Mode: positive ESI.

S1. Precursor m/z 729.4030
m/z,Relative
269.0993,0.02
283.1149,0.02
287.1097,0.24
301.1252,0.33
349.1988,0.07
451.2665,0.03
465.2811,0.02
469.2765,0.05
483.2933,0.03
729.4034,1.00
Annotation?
Formula candidates: C35H62NaO14+ (score 0.26, explains 100%). Retention 818 s.

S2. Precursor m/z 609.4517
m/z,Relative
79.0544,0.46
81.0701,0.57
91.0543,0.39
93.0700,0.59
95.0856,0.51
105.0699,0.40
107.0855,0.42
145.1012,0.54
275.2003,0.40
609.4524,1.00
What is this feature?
Tentative composition C39H61O5+. Confidence 0.74. Retention 820 s.

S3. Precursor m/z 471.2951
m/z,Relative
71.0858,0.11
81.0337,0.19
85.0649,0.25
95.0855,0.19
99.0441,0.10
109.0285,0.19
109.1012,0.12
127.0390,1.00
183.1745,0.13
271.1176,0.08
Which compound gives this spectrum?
Assigned ions: 127.0390 C6H7O3+, 109.0285 C6H5O2+, 85.0649 C5H9O+, 81.0337 C5H5O+. Tentative composition C25H43O8+. Confidence 0.70. Retention 828 s.

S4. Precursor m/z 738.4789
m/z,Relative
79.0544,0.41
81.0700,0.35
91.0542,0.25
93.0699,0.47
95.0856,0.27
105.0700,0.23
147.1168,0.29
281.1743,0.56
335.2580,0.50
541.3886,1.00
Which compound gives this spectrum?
Tentative composition C40H68NO11+. This ion alone may not settle the call. Confidence 0.71. Retention 828 s.

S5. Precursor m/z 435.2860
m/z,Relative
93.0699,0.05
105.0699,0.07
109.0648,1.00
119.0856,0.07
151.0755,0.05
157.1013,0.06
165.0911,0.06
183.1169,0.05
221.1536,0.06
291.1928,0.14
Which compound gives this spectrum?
Formula candidates: C22H44O6P+ (score 0.51, explains 89%); C24H39N2O5+ (score 0.19, explains 93%). If right, neutral C22H43O6P, [M+H]+. Fragments with one fitting formula: 119.0856 C9H11+, 109.0648 C7H9O+, 105.0699 C8H9+. Retention 829 s.

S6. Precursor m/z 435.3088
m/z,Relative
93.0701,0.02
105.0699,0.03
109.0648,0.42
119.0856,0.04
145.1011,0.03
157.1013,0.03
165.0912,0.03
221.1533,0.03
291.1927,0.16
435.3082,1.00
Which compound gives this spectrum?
Fragments with one fitting formula: 119.0856 C9H11+, 109.0648 C7H9O+, 105.0699 C8H9+. Retention 830 s.

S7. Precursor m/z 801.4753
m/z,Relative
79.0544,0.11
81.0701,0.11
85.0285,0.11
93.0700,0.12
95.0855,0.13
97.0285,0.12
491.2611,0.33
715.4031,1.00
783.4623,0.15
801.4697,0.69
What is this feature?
Fragments with one fitting formula: 97.0285 C5H5O2+, 95.0855 C7H11+, 93.0700 C7H9+. Retention 831 s.

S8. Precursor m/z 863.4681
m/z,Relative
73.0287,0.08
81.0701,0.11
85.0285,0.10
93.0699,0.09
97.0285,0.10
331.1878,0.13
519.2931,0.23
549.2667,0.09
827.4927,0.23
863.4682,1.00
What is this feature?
Precursor loses HCl to 827.4927. Fragments with one fitting formula: 97.0285 C5H5O2+, 85.0285 C4H5O2+, 81.0701 C6H9+. Retention 832 s.

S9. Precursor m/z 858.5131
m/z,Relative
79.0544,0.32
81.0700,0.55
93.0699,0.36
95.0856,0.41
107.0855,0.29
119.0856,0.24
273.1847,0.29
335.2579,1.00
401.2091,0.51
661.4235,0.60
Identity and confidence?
Fragments with one fitting formula: 95.0856 C7H11+, 93.0699 C7H9+, 81.0700 C6H9+. Retention 833 s.

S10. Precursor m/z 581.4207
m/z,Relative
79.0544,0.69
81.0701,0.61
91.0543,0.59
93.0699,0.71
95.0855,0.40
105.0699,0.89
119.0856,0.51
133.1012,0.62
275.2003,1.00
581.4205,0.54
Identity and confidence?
Formula candidates: C37H57O5+ (score 0.75, explains 100%). Fragments with one fitting formula: 105.0699 C8H9+, 93.0699 C7H9+, 79.0544 C6H7+. Retention 841 s.

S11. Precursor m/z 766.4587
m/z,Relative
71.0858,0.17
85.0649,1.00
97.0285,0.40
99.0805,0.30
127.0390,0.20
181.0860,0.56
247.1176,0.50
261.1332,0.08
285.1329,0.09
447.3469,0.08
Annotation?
Fragments with one fitting formula: 99.0805 C6H11O+, 97.0285 C5H5O2+, 85.0649 C5H9O+. Retention 842 s.

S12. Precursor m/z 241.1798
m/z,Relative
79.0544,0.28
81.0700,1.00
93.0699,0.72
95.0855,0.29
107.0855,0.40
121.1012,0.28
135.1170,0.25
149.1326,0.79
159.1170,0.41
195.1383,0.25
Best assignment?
A weak lead: FA 12:2;O ethyl ester, C14H24O3, [M+H]+. Confidence 0.58. Retention 844 s.

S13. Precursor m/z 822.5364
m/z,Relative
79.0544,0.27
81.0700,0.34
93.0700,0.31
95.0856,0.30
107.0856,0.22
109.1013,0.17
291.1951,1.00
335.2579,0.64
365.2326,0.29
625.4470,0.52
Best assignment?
Likely formula C45H72O12 ([M+NH4]+, ion C45H76NO12+). Confidence 0.75. Retention 845 s.

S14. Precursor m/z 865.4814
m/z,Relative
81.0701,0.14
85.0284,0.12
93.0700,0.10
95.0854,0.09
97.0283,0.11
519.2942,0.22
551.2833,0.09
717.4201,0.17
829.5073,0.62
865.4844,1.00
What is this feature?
Precursor loses HCl to 829.5073. Fragments with one fitting formula: 97.0283 C5H5O2+, 85.0284 C4H5O2+, 81.0701 C6H9+. Retention 846 s.

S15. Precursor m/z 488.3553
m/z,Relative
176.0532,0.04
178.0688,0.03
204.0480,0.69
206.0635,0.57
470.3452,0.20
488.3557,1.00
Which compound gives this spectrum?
Formula candidates: C30H50NO2S+ (score 0.38, explains 92%). Precursor loses H2O to 470.3452. Retention 852 s.

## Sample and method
Organism or sample type: Solanum lycopersicum
Mass spectrometer: Q Exactive
Run details: material: Seedling; time: 3 days post planting; extract: methanol-water (1:1); method: Scherzo column, positive ESI, Q Exactive
Project: Tomato Endophyte Positive Mode
Tags: Tomato, Endophyte
